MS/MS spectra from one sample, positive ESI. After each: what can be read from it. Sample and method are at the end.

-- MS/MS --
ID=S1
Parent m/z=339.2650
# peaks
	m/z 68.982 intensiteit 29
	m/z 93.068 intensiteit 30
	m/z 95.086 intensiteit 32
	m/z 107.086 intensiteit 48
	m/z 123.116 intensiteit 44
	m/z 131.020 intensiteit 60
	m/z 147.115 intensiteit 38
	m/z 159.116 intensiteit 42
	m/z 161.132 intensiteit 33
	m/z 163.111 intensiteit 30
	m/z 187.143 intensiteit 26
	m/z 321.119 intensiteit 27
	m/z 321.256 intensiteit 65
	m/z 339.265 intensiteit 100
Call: No annotation.

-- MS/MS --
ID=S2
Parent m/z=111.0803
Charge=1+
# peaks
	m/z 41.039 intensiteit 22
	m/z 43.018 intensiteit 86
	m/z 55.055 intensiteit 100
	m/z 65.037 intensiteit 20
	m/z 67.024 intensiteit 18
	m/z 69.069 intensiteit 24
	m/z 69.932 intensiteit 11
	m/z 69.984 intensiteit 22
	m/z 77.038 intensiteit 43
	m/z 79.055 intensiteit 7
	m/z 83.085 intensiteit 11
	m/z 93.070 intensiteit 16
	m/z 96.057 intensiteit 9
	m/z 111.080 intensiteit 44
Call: Likely formula C7H10O ([M+H]+, ion C7H11O+).
Peak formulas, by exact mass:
41.039 C3H5+ (loss of C4H6O)
43.018 C2H3O+ (loss of C5H8)
55.055 C4H7+ (loss of C3H4O)
77.038 C6H5+ (loss of CH6O)
79.055 C6H7+ (loss of CH4O)
83.085 C6H11+ (loss of CO)
93.070 C7H9+ (loss of H2O)
111.080 precursor

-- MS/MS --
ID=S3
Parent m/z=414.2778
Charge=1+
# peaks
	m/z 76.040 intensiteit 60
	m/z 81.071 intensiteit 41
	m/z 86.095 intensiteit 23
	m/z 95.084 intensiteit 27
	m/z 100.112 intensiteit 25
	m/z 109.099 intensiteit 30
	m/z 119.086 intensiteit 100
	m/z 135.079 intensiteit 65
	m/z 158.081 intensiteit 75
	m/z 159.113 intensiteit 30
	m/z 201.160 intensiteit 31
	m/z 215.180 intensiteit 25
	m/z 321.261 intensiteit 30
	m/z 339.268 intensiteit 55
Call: Small ions: 158.081 C7H12NO3+, 100.112 C6H14N+.

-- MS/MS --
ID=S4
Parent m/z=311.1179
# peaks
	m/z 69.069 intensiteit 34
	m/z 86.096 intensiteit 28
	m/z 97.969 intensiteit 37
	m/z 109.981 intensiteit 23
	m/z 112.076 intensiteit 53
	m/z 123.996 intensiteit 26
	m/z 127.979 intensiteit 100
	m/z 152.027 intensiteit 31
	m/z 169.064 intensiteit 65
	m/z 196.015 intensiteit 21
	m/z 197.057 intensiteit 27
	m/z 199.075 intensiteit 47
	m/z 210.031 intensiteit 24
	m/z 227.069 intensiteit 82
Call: Small ions: 86.096 C5H12N+, 69.069 C5H9+. Possible markers: 86.096 (leucine or isoleucine immonium).

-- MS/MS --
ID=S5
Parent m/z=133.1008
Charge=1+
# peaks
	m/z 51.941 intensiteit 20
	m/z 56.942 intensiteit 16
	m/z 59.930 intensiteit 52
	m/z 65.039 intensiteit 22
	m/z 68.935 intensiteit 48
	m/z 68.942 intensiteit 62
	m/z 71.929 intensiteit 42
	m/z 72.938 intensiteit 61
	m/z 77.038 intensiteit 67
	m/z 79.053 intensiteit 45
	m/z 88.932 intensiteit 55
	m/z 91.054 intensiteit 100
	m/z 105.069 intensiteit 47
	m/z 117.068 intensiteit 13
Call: The ion is C10H13+. Much of the strong signal is not assigned to this ion.

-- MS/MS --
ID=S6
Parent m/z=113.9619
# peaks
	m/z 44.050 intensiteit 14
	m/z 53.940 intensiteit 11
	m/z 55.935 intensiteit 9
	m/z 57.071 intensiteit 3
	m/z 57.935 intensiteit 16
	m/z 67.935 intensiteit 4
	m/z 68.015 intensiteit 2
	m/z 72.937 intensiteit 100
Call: Reads as inorganic or metal-containing ion.

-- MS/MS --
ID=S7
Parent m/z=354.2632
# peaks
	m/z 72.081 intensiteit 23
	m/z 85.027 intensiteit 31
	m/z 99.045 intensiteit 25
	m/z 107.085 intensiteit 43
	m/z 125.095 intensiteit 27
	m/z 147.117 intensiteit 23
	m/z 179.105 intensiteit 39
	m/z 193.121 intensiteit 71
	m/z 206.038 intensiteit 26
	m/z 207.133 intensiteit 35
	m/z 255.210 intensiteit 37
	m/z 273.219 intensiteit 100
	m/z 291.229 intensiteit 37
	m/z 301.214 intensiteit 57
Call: Ion formula probably C20H36NO4+.

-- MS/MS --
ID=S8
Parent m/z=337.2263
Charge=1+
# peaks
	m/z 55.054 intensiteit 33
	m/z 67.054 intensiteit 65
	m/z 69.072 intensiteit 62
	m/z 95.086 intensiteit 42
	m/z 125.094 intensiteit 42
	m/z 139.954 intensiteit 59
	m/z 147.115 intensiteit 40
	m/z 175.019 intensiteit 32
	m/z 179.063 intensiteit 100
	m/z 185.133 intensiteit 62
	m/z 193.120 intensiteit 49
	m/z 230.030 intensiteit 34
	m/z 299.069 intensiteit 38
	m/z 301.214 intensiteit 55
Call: Small ions: 67.054 C5H7+.

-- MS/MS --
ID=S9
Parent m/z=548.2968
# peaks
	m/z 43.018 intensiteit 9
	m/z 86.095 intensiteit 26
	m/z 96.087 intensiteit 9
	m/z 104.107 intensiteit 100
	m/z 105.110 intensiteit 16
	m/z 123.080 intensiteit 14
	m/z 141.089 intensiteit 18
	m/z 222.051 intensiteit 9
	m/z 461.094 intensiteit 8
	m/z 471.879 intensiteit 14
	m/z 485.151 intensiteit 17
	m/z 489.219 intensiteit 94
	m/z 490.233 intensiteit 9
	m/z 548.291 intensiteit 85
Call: Small ions: 123.080 C8H11O+, 104.107 C5H14NO+, 43.018 C2H3O+. Possible markers: 104.107 (choline).

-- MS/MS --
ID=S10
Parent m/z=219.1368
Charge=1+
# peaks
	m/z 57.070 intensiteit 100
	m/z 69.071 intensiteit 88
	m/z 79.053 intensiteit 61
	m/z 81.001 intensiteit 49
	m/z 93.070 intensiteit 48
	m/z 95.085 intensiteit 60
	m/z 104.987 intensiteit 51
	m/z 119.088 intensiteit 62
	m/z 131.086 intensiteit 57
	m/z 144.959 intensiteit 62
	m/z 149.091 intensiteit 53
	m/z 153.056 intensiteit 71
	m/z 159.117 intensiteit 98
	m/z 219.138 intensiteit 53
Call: Small ions: 159.117 C12H15+, 131.086 C10H11+, 93.070 C7H9+.

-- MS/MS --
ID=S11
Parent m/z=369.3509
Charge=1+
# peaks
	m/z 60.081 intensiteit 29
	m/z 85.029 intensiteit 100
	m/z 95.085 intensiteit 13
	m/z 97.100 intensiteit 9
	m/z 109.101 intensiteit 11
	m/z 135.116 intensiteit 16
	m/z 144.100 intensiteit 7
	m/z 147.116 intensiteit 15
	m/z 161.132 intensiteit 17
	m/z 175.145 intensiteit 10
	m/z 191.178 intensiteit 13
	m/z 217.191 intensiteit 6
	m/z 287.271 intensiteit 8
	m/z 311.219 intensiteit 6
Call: Small ions: 161.132 C12H17+, 135.116 C10H15+, 85.029 C4H5O2+, 60.081 C3H10N+. Possible markers: 85.029 (the acylcarnitine marker).

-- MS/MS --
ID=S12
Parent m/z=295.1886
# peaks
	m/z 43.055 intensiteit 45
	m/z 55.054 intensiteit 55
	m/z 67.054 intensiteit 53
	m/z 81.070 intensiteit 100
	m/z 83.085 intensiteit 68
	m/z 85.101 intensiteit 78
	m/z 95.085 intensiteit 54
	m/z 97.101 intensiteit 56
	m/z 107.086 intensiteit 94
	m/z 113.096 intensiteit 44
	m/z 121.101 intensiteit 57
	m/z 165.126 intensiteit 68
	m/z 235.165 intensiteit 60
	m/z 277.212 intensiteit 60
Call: Small ions: 113.096 C7H13O+, 97.101 C7H13+, 95.085 C7H11+, 85.101 C6H13+, 83.085 C6H11+, 81.070 C6H9+, 67.054 C5H7+, 55.054 C4H7+.

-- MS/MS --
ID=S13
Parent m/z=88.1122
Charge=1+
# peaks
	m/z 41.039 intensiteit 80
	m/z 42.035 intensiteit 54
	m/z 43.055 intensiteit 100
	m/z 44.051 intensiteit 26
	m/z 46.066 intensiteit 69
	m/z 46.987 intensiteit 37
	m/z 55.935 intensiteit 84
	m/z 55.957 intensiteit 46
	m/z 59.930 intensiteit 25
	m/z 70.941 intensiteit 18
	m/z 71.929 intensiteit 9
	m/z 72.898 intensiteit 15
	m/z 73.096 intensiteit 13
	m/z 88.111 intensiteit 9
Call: Likely formula C5H13N ([M+H]+, ion C5H14N+). Much of the strong signal is not assigned to this ion.

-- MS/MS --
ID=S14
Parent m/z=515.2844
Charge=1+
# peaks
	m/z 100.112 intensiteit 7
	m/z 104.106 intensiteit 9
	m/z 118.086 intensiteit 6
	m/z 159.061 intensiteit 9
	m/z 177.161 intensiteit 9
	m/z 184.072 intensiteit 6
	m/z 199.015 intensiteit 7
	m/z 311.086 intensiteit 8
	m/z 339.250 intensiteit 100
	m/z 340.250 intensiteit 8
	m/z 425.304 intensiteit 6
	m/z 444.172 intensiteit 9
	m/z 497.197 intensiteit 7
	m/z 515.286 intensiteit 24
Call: Small ions: 118.086 C5H12NO2+, 100.112 C6H14N+.

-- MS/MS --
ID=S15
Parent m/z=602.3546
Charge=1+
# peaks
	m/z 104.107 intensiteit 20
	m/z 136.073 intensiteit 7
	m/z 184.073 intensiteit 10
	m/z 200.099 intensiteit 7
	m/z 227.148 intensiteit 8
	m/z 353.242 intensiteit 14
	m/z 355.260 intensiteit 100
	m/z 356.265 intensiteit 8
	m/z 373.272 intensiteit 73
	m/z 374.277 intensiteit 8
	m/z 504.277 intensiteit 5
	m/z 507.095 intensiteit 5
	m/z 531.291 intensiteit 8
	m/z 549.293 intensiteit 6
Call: The ion is C30H52NO11+. This scan alone may not settle the call.

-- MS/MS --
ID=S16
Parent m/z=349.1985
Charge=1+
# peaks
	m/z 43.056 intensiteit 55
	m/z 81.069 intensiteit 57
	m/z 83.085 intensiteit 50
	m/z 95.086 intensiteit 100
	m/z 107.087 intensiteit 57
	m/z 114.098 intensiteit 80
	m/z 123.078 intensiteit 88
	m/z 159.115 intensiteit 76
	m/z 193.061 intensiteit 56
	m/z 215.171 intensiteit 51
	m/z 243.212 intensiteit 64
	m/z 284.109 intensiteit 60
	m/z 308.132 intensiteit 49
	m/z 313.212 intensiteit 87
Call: Ion formula probably C18H30NaO5+.

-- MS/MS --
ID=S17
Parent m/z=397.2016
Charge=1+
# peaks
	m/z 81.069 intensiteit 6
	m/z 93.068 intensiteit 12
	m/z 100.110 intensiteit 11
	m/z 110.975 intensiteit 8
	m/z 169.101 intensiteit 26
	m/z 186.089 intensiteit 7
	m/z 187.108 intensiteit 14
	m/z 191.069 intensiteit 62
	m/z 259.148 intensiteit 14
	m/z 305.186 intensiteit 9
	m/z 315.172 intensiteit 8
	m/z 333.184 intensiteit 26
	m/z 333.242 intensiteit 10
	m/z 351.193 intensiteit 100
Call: Ion formula probably C24H29O5+.

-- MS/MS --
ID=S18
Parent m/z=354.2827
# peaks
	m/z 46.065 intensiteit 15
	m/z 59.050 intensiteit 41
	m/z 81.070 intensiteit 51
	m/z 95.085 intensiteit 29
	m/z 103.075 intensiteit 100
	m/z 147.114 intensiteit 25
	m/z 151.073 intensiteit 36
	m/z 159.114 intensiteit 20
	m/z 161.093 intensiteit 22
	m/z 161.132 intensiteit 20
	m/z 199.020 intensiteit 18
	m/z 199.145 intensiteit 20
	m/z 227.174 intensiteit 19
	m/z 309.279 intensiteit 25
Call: Small ions: 103.075 C5H11O2+, 95.085 C7H11+, 81.070 C6H9+, 46.065 C2H8N+.

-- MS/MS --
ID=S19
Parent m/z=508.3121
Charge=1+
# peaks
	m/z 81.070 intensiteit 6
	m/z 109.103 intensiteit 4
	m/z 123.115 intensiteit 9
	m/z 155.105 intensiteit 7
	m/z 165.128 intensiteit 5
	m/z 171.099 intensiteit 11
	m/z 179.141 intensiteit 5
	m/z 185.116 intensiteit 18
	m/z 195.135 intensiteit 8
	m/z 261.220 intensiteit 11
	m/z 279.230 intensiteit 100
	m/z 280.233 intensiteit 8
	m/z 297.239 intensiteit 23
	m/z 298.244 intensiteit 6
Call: Ion formula probably C24H46NO10+. This scan alone may not settle the call.

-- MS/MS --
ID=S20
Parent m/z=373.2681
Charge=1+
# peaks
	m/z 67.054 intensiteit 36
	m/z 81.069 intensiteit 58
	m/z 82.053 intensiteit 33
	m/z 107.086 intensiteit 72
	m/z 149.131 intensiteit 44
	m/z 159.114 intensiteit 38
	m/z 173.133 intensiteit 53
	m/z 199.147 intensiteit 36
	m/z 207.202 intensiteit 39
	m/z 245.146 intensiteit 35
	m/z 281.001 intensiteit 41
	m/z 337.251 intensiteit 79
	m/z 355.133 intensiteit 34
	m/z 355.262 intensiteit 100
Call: Small ions: 173.133 C13H17+, 67.054 C5H7+.

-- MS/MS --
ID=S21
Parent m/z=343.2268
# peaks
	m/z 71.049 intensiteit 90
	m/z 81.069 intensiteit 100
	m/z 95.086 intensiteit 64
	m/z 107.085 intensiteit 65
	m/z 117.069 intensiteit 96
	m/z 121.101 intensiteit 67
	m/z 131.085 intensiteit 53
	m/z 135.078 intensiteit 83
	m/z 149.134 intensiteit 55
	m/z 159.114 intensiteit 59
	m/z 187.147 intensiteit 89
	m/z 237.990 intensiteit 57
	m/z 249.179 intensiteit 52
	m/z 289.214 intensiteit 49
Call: The ion is C22H31O3+.

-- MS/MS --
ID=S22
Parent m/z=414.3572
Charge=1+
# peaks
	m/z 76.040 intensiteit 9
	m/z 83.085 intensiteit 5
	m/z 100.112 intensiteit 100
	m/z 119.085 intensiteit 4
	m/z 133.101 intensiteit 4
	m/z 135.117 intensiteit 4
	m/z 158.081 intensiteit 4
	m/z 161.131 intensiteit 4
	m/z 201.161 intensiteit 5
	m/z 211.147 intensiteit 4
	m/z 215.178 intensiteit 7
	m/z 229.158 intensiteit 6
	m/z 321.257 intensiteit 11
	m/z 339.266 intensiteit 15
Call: Ion formula probably C24H48NO4+.
Peak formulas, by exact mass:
76.040 C2H6NO2+
83.085 C6H11+
100.112 C6H14N+
119.085 C9H11+
133.101 C10H13+

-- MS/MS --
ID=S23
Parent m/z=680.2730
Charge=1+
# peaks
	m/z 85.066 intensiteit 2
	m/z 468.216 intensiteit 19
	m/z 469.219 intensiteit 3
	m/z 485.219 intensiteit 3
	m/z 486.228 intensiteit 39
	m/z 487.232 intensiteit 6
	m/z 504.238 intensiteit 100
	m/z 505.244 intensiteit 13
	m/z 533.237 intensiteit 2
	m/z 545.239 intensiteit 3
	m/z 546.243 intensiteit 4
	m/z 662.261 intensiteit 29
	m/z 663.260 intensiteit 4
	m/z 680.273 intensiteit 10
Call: Mass differences fit H2O to 662.261. Ranked ion formulas (unconfirmed): C40H39N3NaO6+, score 0.20.

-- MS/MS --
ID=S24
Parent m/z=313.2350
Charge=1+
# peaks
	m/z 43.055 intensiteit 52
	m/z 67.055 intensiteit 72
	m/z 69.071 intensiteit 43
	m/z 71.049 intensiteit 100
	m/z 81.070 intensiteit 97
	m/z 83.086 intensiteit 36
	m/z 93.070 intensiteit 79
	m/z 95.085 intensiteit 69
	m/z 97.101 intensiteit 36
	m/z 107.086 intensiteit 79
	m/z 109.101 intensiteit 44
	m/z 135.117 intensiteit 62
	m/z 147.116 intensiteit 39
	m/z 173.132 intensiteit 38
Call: Small ions: 109.101 C8H13+, 107.086 C8H11+, 97.101 C7H13+, 95.085 C7H11+, 93.070 C7H9+, 81.070 C6H9+, 71.049 C4H7O+.

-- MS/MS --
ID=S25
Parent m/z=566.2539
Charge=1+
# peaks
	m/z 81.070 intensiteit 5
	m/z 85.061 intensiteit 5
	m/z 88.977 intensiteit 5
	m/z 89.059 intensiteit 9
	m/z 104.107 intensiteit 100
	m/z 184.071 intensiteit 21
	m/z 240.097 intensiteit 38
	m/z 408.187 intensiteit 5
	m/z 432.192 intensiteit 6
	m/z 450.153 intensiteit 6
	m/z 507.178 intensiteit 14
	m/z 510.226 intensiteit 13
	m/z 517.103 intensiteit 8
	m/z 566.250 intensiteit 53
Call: Small ions: 104.107 C5H14NO+, 89.059 C4H9O2+, 81.070 C6H9+. Possible markers: 104.107 (choline).

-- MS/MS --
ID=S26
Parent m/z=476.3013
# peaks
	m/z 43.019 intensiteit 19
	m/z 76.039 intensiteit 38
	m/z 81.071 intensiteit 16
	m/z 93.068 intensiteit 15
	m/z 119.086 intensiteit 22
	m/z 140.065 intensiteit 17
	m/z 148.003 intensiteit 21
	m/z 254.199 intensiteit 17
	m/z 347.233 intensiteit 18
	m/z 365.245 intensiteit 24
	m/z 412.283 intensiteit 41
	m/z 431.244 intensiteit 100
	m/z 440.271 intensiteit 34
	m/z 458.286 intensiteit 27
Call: Small ions: 76.039 C2H6NO2+.

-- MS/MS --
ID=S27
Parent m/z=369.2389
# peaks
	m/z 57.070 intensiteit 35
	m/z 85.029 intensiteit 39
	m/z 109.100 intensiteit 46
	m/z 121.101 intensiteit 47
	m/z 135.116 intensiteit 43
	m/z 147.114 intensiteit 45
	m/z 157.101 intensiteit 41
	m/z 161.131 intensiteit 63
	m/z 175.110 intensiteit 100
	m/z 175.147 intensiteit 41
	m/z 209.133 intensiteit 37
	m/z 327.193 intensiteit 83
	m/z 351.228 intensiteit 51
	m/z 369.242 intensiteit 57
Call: Mass differences fit H2O to 351.228, C3H6 to 327.193. Small ions: 121.101 C9H13+, 57.070 C4H9+.

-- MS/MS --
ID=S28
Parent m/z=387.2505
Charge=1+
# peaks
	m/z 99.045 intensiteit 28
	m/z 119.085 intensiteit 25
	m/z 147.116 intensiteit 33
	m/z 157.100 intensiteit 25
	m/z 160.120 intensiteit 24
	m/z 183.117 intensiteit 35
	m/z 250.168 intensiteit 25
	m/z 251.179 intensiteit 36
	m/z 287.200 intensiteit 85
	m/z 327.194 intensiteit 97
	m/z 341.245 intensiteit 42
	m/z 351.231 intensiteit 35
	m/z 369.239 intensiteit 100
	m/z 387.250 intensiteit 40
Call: Ion formula probably C22H36NaO4+.
Possible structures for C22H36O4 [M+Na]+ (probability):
0.11 Ciprostene (calcium salt), CCCCCC(O)C=CC1C(O)CC2(C)CC(=CCCCC(=O)O)CC12
0.04 CCCCCC(O)C=CC1C2CC(C)(CO2)C1CC=CCCCC(=O)O
0.04 11-Deoxy-16,16-dimethyl-PGE2, CCCCC(C)(C)C(O)C=CC1CCC(=O)C1CC=CCCCC(=O)O
0.81 other
Peak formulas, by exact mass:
99.045 C5H7O2+
119.085 C9H11+
147.116 C11H15+
183.117 C14H15+
251.179 C19H23+
287.200 C19H27O2+
341.245 C21H34NaO2+ (loss of CH2O2)
369.239 C22H34NaO3+ (loss of H2O)
387.250 precursor

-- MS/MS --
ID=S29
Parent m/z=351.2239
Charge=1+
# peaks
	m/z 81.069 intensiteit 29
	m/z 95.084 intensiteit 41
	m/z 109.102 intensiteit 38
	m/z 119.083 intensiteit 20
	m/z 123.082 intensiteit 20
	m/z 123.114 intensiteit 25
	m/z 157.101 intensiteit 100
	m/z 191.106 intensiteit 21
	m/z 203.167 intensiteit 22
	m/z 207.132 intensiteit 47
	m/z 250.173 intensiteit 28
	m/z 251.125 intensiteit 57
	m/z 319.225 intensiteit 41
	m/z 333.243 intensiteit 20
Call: Unknown.

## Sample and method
Sample origin: Homo sapiens
Instrument: 6545 Q-TOF LC/MS
Data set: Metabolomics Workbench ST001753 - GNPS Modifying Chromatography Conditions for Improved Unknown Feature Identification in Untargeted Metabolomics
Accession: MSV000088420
